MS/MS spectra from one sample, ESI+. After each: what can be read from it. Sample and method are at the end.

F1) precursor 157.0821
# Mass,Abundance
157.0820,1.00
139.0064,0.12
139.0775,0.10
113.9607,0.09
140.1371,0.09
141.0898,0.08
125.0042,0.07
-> Ion formula probably C6H14NaO3+. This ion alone may not settle the call. Observed at 1.3 min.

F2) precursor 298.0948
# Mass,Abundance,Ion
136.0598,1.00,C5H6N5+ protonated adenine
298.0935,0.32,precursor
105.0328,0.10,C7H5O+
137.0637,0.05,
145.0293,0.03,
163.0436,0.03,
-> [M+H]+ of C11H15N5O3S, probably 5'-methylthioadenosine, CSCC1OC(n2cnc3c(N)ncnc32)C(O)C1O. Estimated probability 0.78. Observed at 1.4 min.
Chance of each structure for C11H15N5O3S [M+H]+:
  5'-methylthioadenosine, CSCC1OC(n2cnc3c(N)ncnc32)C(O)C1O, p=0.78
  other, p=0.22

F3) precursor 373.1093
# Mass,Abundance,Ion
373.1089,1.00,precursor
329.1199,0.17,C13H22NaO8+
147.0418,0.05,
371.1702,0.05,
177.0543,0.04,C10H9O3+
124.0385,0.04,
330.1241,0.03,
371.2017,0.02,
287.1099,0.02,
203.0492,0.02,C6H12NaO6+
371.1235,0.02,
145.0235,0.02,C7H6NaO2+
177.1133,0.02,
250.0608,0.02,
289.0503,0.02,
151.0392,0.02,
205.0367,0.02,
213.0815,0.02,
-> Ion formula probably C14H22NaO10+. This scan alone may not settle the call. Estimated probability 0.88. Observed at 1.3 min.

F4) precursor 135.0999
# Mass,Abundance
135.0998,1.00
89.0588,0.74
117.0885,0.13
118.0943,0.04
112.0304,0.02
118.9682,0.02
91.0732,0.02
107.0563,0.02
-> Mass differences fit H2O to 117.0885. Fragments with one fitting formula: 89.0588 C4H9O2+. No formula scored well. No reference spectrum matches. Observed at 1.3 min.

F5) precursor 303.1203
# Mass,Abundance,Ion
137.0580,1.00,C8H9O2+
303.1200,0.20,precursor
182.0827,0.19,
121.0623,0.18,C8H9O+
140.0616,0.15,
88.0439,0.09,
165.0684,0.09,C13H9+
211.0710,0.09,
259.1015,0.09,
271.0934,0.09,C16H15O4+
163.0785,0.09,
301.0160,0.09,
195.0210,0.08,
80.0578,0.08,
95.0880,0.08,
165.0552,0.08,
272.1079,0.08,
85.0275,0.07,C4H5O2+
-> Ion formula probably C17H19O5+. This scan alone may not settle the call. Estimated probability 0.80. Observed at 1.4 min.

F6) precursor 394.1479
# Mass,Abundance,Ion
234.1111,1.00,C13H16NO3+
232.0949,0.33,C13H14NO3+
394.1502,0.25,precursor
190.0850,0.18,C11H12NO2+
235.1156,0.11,
189.0785,0.09,
175.0616,0.06,
216.0980,0.06,
177.0531,0.05,C10H9O3+
191.0874,0.04,
188.0678,0.03,
233.0984,0.03,
160.0709,0.03,
392.1943,0.02,
-> Ion C19H24NO8+, likely [M+H]+ of C19H23NO8; structure open. Estimated probability 0.74. Observed at 1.3 min.

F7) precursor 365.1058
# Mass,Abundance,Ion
169.1209,1.00,C10H17O2+
127.0364,0.40,C6H7O3+
249.0596,0.37,C9H13O8+
231.0507,0.36,
365.1056,0.34,precursor
347.0941,0.32,C14H19O10+
145.0520,0.31,
213.0396,0.31,
151.1103,0.24,C10H15O+
133.1004,0.24,C10H13+
203.0791,0.23,
159.0289,0.22,
105.0147,0.20,
187.1333,0.19,
81.0684,0.18,C6H9+
167.1034,0.17,
99.0419,0.16,C5H7O2+
109.0673,0.15,
-> Ion formula probably C14H21O11+. This scan alone may not settle the call. Estimated probability 0.81. Observed at 1.3 min.

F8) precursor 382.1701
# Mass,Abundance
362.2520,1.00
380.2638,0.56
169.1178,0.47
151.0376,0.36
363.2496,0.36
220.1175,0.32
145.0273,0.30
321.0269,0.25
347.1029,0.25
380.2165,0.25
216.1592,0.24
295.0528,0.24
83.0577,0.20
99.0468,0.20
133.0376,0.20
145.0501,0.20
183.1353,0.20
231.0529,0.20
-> The ion is C15H28NO10+. This scan alone may not settle the call. Some main peaks are unassigned, so the spectrum may be mixed. Observed at 1.3 min.

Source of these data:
Organism or sample type: Citrus sinensis
Mass spectrometer: maXis 4G
Preparation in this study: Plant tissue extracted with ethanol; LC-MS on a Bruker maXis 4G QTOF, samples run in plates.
Hlb disease rating: 2
Genotype: rootstock: Sour Orange
Strain: Parson Brown
Material: Roots
Health: Unclassified
Study: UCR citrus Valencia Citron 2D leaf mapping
